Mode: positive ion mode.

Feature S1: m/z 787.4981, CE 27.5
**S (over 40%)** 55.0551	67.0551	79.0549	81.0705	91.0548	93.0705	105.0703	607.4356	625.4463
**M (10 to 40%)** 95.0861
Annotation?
Losses from the precursor: C6H10O5 to 625.4463, C6H12O6 to 607.4356. Small ions: 105.0703 C8H9+, 91.0548 C7H7+. No formula scored well. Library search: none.

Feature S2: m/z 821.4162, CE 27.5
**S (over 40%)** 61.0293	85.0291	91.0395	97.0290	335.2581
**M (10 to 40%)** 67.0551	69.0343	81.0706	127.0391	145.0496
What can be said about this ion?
Tentative composition C39H65O18+. Estimated probability 0.56.

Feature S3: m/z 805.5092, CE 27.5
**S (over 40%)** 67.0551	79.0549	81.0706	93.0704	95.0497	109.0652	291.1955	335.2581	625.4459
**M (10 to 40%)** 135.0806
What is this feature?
Losses from the precursor: C6H12O6 to 625.4459. Tentative composition C45H73O12+. Estimated probability 0.53.

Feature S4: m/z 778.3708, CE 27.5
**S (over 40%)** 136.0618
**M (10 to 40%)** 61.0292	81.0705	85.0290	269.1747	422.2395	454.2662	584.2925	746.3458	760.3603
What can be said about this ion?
Losses from the precursor: H2O to 760.3603, CH4O to 746.3458, C12H20O10 to 454.2662. Small ions: 136.0618 C5H6N5+. No formula scored well. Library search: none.

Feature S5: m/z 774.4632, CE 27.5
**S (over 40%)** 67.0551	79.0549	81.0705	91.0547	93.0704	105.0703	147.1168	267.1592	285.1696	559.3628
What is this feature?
C39H68NO14+; most likely C39H64O14 as [M+NH4]+. No structure assigned. Estimated probability 0.79.

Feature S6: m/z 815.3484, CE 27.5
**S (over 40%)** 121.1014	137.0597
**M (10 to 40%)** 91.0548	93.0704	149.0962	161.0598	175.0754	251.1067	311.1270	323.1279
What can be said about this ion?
Small ions: 149.0962 C10H13O+, 137.0597 C8H9O2+, 121.1014 C9H13+, 93.0704 C7H9+, 91.0548 C7H7+. No formula scored well. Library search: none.

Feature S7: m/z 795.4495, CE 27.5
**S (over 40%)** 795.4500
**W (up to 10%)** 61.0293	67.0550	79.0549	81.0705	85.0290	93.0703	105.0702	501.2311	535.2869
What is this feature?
Small ions: 105.0702 C8H9+, 93.0703 C7H9+. No formula scored well. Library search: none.

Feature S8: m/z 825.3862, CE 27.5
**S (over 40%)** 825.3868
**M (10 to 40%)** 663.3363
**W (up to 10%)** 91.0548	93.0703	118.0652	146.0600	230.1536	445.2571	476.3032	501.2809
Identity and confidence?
Losses from the precursor: C12H20O10 to 501.2809. Small ions: 118.0652 C8H8N+, 93.0703 C7H9+, 91.0548 C7H7+. No formula scored well. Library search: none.

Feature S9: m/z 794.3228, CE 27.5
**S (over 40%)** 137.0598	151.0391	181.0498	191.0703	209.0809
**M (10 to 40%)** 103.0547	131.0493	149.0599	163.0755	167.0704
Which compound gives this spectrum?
[M+NH4]+ of C38H48O17; a weak lead is COc1cc(C(O)C(CO)Oc2c(OC)cc(C3OC(c4cc(OC)c(O)c(OC)c4)C4COCC34)cc2OC)ccc1OC1OC(CO)C(O)C(O)C1O or something close to it. Class: Lignan glycosides. Estimated probability 0.52.

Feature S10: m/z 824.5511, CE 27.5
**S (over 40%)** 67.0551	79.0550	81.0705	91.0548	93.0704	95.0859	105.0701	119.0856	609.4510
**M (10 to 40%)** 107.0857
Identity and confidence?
Tentative composition C45H78NO12+. Estimated probability 0.51.

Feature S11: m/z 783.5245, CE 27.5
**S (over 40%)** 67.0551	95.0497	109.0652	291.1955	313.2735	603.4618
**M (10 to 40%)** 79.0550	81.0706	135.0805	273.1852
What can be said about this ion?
Losses from the precursor: C6H12O6 to 603.4618. Small ions: 135.0805 C9H11O+, 109.0652 C7H9O+, 95.0497 C6H7O+. No formula scored well. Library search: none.

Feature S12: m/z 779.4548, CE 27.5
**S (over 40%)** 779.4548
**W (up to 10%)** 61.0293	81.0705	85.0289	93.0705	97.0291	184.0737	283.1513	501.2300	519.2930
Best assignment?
Small ions: 85.0289 C4H5O2+. No formula scored well. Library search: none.

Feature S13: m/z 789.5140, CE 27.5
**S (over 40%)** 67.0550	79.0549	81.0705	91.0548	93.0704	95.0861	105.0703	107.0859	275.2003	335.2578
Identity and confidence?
Small ions: 107.0859 C8H11+, 105.0703 C8H9+, 95.0861 C7H11+, 93.0704 C7H9+, 91.0548 C7H7+. No formula scored well. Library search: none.

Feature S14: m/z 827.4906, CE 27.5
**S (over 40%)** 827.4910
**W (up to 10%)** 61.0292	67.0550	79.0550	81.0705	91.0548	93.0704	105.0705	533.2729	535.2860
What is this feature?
Small ions: 93.0704 C7H9+, 91.0548 C7H7+. No formula scored well. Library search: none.

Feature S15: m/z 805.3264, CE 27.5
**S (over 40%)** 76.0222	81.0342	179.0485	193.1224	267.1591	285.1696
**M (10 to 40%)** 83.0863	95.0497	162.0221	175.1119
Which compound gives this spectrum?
Small ions: 95.0497 C6H7O+. No formula scored well. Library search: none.

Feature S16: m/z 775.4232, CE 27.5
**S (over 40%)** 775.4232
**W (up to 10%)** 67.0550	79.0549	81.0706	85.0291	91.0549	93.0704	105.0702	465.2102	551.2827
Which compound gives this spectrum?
Small ions: 105.0702 C8H9+, 93.0704 C7H9+. No formula scored well. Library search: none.

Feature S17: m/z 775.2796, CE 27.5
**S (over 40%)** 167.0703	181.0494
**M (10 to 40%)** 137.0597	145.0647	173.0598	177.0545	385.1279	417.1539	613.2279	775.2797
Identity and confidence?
Losses from the precursor: C6H10O5 to 613.2279. C38H47O17+; most likely C38H46O17 as [M+H]+. No structure assigned. Class: Lignan glycosides. Estimated probability 0.80.

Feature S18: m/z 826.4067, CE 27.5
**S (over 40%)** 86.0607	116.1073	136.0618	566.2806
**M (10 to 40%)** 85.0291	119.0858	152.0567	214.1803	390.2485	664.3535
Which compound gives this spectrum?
Losses from the precursor: C6H10O5 to 664.3535. Small ions: 136.0618 C5H6N5+, 119.0858 C9H11+, 116.1073 C6H14NO+. No formula scored well. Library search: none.

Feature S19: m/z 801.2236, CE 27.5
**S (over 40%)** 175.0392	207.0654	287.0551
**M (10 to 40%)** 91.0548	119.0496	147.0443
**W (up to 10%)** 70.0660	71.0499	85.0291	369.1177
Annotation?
[M+H]+ of C38H40O19; a weak lead is COc1cc(C=CC(=O)OC2C(Oc3c(-c4ccc(O)cc4)oc4cc(O)cc(O)c4c3=O)OC(COC3OC(C)C(O)C(O)C3O)C(O)C2O)cc(OC)c1O or something close to it. Class: Flavonoids. Estimated probability 0.52.
Ranked candidates for C38H40O19 [M+H]+: COc1cc(C=CC(=O)OC2C(Oc3c(-c4ccc(O)cc4)oc4cc(O)cc(O)c4c3=O)OC(COC3OC(C)C(O)C(O)C3O)C(O)C2O)cc(OC)c1O: 0.35 | COc1cc(C=CC(=O)OCC2OC(Oc3c(-c4ccc(O)cc4)oc4cc(OC5OC(C)C(O)C(O)C5O)cc(O)c4c3=O)C(O)C(O)C2O)cc(OC)c1O: 0.05 | none of these: 0.60

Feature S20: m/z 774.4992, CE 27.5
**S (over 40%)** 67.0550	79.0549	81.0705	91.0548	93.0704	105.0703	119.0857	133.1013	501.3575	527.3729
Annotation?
Small ions: 133.1013 C10H13+, 119.0857 C9H11+, 105.0703 C8H9+, 93.0704 C7H9+, 91.0548 C7H7+. No formula scored well. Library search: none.

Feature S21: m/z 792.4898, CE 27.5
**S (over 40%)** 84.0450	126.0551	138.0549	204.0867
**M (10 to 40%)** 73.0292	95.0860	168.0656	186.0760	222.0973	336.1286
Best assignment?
C43H70NO12+; most likely C43H69NO12 as [M+H]+. No structure assigned. Class: Prenol lipids. Estimated probability 0.84.
Ranked candidates for C43H69NO12 [M+H]+: CC(=O)NC1C(OC2CCC3(C)C(CCC4(C)C3CC=C3C5CC(C)(C)CCC5(C(=O)O)CCC34C)C2(C)C)OC(COC2OCC(O)C(O)C2O)C(O)C1O: 0.48 | none of these: 0.52

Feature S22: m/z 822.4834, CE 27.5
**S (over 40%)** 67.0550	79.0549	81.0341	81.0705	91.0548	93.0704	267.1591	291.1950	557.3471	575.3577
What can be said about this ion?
Small ions: 93.0704 C7H9+, 91.0548 C7H7+. No formula scored well. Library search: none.

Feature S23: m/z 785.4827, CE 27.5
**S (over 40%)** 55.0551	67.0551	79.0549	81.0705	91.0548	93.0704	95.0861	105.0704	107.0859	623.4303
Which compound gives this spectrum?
Losses from the precursor: C6H10O5 to 623.4303. Small ions: 107.0859 C8H11+, 105.0704 C8H9+, 95.0861 C7H11+, 93.0704 C7H9+. No formula scored well. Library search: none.

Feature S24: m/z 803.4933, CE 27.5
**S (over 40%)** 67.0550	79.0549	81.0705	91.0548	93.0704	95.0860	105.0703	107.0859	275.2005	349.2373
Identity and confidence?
Small ions: 107.0859 C8H11+, 105.0703 C8H9+, 95.0860 C7H11+, 93.0704 C7H9+, 91.0548 C7H7+. No formula scored well. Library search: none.

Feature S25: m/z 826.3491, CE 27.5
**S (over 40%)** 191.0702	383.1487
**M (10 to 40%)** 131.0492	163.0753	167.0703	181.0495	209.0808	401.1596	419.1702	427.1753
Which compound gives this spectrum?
C39H56NO18+; most likely C39H52O18 as [M+NH4]+. No structure assigned. Estimated probability 0.90.

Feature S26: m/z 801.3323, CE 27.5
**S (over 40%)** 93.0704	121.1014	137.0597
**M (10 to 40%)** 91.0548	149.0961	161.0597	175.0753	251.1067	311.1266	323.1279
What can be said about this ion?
Small ions: 149.0961 C10H13O+, 121.1014 C9H13+, 93.0704 C7H9+, 91.0548 C7H7+. No formula scored well. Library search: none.

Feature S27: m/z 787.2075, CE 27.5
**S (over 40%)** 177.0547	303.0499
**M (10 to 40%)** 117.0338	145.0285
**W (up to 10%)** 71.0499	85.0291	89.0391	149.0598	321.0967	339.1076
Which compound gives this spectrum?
[M+H]+ of C37H38O19; a weak lead is COc1cc(C=CC(=O)OC2C(Oc3c(-c4ccc(O)c(O)c4)oc4cc(O)cc(O)c4c3=O)OC(COC3OC(C)C(O)C(O)C3O)C(O)C2O)ccc1O or something close to it. Class: Flavonoids. Estimated probability 0.52.

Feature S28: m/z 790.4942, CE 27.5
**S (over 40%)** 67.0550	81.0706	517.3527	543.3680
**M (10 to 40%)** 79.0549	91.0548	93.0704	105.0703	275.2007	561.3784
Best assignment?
Small ions: 105.0703 C8H9+, 93.0704 C7H9+. No formula scored well. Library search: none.

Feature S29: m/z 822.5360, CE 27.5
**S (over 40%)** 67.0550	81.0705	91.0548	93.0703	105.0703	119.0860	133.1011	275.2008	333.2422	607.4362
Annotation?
Small ions: 133.1011 C10H13+, 119.0860 C9H11+, 105.0703 C8H9+, 93.0703 C7H9+, 91.0548 C7H7+. No formula scored well. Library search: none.

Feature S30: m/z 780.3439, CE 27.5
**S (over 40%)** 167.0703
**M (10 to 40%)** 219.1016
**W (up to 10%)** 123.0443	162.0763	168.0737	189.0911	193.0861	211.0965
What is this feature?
C38H54NO16+; most likely C38H50O16 as [M+NH4]+. No structure assigned. Estimated probability 0.80.

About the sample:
Organism listed for the study: Albizia julibrissin
Acquired on: Q Exactive
Data set: Reference metabolome of Albizia julibrissin, several tissues, redundant spectra removed
